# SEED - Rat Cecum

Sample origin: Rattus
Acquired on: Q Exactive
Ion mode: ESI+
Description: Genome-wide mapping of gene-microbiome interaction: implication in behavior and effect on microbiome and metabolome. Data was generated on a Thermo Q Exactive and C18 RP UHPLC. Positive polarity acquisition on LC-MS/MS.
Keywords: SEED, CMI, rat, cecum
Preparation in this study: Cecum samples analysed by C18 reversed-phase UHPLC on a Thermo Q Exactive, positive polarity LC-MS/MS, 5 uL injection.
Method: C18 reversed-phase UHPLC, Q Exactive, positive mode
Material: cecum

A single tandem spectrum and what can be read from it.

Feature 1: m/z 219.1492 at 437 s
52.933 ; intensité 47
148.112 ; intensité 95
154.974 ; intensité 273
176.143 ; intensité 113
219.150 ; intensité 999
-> Composition C13H19N2O+; not identified further. A better scan would help confirm this.
